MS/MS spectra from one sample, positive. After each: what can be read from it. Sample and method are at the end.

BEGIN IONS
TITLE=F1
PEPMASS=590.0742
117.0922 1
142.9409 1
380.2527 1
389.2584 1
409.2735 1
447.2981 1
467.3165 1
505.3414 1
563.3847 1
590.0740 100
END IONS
Likely inorganic or metal-containing ion. A better scan would help confirm this. tR 612 s.

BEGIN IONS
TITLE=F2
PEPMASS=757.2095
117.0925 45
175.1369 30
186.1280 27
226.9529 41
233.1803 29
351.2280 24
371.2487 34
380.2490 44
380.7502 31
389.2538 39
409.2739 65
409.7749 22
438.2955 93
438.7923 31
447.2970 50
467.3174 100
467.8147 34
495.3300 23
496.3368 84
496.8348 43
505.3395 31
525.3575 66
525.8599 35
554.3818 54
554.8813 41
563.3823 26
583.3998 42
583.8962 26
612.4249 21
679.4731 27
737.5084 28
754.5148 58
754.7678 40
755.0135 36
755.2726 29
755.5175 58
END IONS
Small ions: 117.0925 C6H13O2+. tR 647 s.

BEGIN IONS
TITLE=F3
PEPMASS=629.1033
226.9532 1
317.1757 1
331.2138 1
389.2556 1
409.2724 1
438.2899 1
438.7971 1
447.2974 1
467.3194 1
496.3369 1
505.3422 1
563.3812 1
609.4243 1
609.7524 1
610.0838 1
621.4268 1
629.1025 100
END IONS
Likely inorganic or metal-containing ion. A better scan would help confirm this. tR 637 s.

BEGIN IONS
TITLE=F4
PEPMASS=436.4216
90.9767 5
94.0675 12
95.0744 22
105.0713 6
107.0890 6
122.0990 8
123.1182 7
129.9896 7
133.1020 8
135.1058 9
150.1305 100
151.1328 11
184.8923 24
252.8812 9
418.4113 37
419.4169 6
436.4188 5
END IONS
Neutral losses: H2O to 418.4113. Small ions: 123.1182 C9H15+. tR 615 s.

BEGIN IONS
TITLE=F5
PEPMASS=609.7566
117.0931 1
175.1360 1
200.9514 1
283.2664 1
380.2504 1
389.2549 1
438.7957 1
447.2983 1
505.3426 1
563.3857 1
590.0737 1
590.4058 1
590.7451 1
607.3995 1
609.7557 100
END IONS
Likely inorganic or metal-containing ion. A better scan would help confirm this. tR 622 s.

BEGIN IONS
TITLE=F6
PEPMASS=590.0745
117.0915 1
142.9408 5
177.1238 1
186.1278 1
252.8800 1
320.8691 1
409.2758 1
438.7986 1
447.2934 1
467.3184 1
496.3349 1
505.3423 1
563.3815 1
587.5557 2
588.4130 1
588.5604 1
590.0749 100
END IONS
Likely inorganic or metal-containing ion. A better scan would help confirm this. tR 609 s.

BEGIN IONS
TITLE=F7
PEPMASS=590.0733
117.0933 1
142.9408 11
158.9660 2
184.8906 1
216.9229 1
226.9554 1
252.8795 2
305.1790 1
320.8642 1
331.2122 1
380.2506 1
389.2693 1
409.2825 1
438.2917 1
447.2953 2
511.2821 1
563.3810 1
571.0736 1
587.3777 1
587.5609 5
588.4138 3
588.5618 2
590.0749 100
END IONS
Likely inorganic or metal-containing ion. A better scan would help confirm this. tR 608 s.

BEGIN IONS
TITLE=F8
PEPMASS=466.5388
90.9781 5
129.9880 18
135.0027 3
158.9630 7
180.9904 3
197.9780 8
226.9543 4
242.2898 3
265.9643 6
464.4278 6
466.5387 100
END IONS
Likely inorganic or metal-containing ion. tR 664 s.

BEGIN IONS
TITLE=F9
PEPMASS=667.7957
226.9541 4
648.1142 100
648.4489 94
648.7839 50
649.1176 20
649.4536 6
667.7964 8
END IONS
Likely inorganic or metal-containing ion. A better scan would help confirm this. tR 662 s.

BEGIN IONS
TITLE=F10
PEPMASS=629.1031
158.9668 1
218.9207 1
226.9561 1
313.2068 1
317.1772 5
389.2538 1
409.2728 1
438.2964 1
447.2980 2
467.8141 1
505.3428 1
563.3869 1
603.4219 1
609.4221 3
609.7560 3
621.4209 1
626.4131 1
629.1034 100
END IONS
Likely inorganic or metal-containing ion. A better scan would help confirm this. tR 636 s.

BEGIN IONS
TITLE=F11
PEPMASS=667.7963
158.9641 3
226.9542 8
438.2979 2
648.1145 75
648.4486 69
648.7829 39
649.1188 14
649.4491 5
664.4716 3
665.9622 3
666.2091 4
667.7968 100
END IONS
Likely inorganic or metal-containing ion. A better scan would help confirm this. tR 665 s.

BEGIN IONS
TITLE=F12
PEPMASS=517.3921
158.9665 17
184.8888 16
226.9542 8
233.1185 100 C14H17O3+
234.1224 25
235.1246 8
252.8821 8
270.3201 14
515.3959 12
517.3884 50 precursor
END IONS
C30H54NaO5+; most likely C30H54O5 as [M+Na]+. No structure assigned. A better scan would help confirm this. tR 584 s.

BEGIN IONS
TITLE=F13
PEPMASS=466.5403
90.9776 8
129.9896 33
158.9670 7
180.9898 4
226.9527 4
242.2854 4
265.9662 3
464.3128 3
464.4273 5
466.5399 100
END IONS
Likely inorganic or metal-containing ion. tR 660 s.

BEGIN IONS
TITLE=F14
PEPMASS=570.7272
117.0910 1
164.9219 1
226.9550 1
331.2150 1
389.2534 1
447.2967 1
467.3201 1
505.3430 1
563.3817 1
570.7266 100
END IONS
Likely inorganic or metal-containing ion. A better scan would help confirm this. tR 600 s.

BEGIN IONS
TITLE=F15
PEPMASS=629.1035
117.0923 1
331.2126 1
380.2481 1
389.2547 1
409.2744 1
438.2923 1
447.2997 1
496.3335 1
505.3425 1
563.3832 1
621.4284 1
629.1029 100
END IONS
Likely inorganic or metal-containing ion. A better scan would help confirm this. tR 639 s.

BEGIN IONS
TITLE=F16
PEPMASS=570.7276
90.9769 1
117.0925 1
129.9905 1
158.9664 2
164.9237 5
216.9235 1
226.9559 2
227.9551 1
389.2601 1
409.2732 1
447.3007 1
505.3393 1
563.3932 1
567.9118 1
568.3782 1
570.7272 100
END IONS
Likely inorganic or metal-containing ion. A better scan would help confirm this. tR 596 s.

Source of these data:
Source: Homo sapiens
MS platform: impact
Study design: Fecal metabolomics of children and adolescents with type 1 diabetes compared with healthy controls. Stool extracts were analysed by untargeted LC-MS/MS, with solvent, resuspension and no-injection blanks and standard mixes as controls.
Extract: methanol-water (1:1)
Method: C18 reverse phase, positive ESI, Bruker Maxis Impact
Clinical group: healthy
Material: feces
Project: SEED Grants - - Fecal
MassIVE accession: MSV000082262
